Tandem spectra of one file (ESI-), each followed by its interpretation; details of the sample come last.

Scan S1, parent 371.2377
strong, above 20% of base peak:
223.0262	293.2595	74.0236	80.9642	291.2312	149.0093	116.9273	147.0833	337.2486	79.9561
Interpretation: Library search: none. Formula: undetermined. Losses from the precursor: H2S to 337.2486. Fragments with one fitting formula: 74.0236 C2H4NO2-.

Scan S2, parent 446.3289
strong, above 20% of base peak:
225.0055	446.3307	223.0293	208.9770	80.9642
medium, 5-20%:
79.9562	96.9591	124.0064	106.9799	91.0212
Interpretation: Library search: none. Formula candidates: C24H48NO4S- (score 0.65, explains 75%). Top candidate: [M-H]- of C24H49NO4S. Under C24H48NO4S-: main product ions: 124.0064 C2H6NO3S-, 106.9799 C2H3O3S-, 96.9591 HO4S-, 91.0212 C3H7OS-, 80.9642 HO3S-.

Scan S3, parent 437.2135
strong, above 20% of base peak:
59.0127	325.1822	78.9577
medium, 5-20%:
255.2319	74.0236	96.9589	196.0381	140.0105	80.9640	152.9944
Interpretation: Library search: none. Formula: undetermined. Fragments with one fitting formula: 74.0236 C2H4NO2-, 59.0127 C2H3O2-.

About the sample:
Study organism: Rattus norvegicus
Acquired on: Thermo Q Exactive HF-X Orbitrap
Sample metadata: method: negative ion mode, reversed phase HSS T3; chromatography: Reversed phase; ACQUITY UPLC HSS T3 (100 x 2.1mm,1.8um); material: Rat H9C2 cell line
Study: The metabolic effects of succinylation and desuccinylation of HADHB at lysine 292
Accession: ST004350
